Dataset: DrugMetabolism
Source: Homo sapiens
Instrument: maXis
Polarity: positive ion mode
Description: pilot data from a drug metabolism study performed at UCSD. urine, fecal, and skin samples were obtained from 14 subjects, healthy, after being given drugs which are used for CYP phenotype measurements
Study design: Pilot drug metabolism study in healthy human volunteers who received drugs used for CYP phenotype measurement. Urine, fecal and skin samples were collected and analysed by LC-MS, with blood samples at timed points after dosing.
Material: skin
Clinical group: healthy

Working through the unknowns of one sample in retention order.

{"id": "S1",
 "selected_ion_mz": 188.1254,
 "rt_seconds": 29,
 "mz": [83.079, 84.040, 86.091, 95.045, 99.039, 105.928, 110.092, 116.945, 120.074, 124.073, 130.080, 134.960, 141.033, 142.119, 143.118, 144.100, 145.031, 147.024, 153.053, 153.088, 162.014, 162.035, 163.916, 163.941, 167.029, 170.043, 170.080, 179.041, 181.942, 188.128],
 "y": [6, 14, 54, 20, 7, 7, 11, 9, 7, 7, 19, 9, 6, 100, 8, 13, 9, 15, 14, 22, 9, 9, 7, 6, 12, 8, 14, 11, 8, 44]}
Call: Neutral losses: H2O + NH3 to 153.088, CH2O2 to 142.119. No confident formula. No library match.

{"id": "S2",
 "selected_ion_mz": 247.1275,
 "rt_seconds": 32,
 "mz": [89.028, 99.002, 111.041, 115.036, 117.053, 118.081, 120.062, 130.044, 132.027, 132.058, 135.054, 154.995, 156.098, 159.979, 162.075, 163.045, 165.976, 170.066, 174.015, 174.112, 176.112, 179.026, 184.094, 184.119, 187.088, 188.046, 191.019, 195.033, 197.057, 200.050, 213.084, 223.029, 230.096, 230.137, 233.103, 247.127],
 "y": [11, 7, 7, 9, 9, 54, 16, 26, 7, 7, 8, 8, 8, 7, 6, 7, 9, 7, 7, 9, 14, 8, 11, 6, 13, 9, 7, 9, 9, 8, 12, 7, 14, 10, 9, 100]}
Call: Tentative composition C10H19N2O5+. This scan alone may not settle the call. Some main peaks are unassigned, so the spectrum may be mixed.

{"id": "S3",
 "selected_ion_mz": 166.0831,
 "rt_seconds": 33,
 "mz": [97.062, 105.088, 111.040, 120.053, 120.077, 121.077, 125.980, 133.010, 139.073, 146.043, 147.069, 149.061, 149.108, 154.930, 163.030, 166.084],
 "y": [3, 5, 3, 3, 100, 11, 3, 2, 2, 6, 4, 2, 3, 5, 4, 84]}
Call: Tentative composition C7H13NNaO2+. Another ion of the same compound would help confirm this.
Peaks: 166.084 C7H13NNaO2+ precursor | 120.077 C6H11NNa+

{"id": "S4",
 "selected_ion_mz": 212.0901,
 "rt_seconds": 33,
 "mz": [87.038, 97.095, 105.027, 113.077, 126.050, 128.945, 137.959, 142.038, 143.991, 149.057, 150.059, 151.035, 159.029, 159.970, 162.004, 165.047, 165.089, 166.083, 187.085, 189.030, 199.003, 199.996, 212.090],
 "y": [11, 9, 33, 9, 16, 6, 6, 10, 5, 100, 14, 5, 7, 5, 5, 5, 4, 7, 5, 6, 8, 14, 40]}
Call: Likely formula C10H10O4 ([M+NH4]+, ion C10H14NO4+). Some main peaks are unassigned, so the spectrum may be mixed.

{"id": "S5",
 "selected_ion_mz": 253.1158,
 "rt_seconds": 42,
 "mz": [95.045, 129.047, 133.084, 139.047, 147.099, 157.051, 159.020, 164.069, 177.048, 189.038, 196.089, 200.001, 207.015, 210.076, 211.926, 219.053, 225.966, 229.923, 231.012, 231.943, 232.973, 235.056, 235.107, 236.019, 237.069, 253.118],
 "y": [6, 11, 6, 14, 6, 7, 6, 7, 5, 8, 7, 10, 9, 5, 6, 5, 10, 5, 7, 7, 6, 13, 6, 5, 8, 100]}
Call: Tentative composition C12H17N2O4+. This scan alone may not settle the call.

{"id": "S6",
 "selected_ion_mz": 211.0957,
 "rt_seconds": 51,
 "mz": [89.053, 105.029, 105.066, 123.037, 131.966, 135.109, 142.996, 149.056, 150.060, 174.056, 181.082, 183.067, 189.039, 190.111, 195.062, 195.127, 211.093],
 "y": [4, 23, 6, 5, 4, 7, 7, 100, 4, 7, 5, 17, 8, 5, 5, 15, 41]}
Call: Tentative composition C11H15O4+. Some main peaks are unassigned, so the spectrum may be mixed.

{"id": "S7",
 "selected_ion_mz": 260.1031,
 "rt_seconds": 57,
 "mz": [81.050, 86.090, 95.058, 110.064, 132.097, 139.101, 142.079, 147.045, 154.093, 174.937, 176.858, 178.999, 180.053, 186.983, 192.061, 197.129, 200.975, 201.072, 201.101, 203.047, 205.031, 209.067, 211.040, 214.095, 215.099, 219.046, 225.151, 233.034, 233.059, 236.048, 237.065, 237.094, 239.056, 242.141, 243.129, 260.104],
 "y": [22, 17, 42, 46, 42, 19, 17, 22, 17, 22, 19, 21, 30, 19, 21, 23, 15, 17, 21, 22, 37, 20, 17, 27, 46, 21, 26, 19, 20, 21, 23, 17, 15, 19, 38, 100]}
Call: Tentative composition C13H14N3O3+. This scan alone may not settle the call. Some main peaks are unassigned, so the spectrum may be mixed.

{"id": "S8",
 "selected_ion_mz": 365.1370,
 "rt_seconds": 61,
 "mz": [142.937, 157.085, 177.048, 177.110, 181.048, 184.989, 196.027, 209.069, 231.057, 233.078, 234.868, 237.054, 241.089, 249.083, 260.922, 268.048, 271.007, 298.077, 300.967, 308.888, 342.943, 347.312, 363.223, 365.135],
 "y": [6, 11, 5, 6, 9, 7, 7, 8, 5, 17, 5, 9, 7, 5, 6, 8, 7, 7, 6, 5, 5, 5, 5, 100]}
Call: The ion is C20H22NaO5+. Another ion of the same compound would help confirm this.

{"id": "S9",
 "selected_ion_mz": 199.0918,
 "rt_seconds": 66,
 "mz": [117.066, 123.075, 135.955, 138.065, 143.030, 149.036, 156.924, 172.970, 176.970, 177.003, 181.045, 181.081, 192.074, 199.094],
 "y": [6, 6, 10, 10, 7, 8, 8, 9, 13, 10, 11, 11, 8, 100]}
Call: The ion is C8H16NaO4+. Another ion of the same compound would help confirm this.

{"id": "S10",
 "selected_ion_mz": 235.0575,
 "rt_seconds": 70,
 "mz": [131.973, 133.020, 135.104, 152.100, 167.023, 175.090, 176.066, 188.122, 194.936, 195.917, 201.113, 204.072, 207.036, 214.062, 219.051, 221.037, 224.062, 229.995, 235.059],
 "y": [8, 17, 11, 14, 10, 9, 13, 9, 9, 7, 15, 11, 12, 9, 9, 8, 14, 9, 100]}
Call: The ion is C10H12NaO5+. Another ion of the same compound would help confirm this.

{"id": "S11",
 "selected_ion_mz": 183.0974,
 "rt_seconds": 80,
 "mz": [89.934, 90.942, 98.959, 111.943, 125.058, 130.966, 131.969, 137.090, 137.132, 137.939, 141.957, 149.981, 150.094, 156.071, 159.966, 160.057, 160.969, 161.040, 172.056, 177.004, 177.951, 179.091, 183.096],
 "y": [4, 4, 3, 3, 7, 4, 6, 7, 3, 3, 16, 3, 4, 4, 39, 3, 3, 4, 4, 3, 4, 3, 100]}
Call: Reads as inorganic or metal-containing ion. This scan alone may not settle the call.

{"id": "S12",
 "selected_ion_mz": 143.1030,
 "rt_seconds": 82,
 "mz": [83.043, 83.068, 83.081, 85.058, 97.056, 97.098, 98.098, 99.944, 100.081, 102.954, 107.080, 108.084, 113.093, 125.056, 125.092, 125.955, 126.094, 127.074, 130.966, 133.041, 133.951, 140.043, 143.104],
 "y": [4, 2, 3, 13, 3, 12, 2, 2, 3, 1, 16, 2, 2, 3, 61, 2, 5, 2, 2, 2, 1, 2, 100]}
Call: Tentative composition C6H16NaO2+. Another ion of the same compound would help confirm this.
Peaks: 143.104 C6H16NaO2+ precursor | 125.092 C6H14NaO+

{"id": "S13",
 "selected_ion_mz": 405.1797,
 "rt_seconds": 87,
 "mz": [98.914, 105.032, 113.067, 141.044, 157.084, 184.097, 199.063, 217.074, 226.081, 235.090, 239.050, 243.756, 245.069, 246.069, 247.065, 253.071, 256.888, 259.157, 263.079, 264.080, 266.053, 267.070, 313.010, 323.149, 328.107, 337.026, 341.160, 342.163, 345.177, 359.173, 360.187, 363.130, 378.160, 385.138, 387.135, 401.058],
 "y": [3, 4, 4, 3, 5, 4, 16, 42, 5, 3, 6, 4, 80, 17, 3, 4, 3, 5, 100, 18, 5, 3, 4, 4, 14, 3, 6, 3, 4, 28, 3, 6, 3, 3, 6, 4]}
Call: Tentative composition C24H25N2O4+. This scan alone may not settle the call.
Peaks: 363.130 C21H19N2O4+ | 359.173 C23H23N2O2+ | 263.079 C16H11N2O2+ | 245.069 C16H9N2O+ | 217.074 C15H9N2+ | 184.097 C9H14NO3+ | 157.084 C8H13O3+

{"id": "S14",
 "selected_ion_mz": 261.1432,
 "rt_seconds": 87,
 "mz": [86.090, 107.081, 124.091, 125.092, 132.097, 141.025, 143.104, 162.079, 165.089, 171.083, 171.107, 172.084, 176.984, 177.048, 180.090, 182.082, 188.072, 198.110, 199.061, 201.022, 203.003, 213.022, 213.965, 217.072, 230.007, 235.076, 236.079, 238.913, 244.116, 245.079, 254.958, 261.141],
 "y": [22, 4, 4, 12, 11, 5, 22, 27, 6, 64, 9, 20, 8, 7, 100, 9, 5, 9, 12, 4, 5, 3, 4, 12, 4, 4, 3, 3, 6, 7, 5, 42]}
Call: [M+H]+ of C11H20N2O5; a weak lead is gamma-Glutamylleucine, CC(C)CC(NC(=O)CCC(N)C(=O)O)C(=O)O or something close to it.

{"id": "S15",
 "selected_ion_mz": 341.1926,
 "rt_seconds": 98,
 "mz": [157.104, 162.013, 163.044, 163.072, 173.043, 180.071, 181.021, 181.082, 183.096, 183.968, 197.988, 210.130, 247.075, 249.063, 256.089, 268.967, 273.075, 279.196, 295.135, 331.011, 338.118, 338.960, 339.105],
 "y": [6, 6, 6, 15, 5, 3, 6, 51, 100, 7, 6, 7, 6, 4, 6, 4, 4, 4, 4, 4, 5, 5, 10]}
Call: Tentative composition C16H30NaO6+. Some main peaks are unassigned, so the spectrum may be mixed.

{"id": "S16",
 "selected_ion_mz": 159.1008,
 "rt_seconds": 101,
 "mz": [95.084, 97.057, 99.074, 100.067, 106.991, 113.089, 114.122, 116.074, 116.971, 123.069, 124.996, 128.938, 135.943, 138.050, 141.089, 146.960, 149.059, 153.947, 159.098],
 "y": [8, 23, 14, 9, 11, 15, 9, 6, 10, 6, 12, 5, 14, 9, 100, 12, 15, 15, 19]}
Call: Tentative composition C8H15O3+. Some main peaks are unassigned, so the spectrum may be mixed.
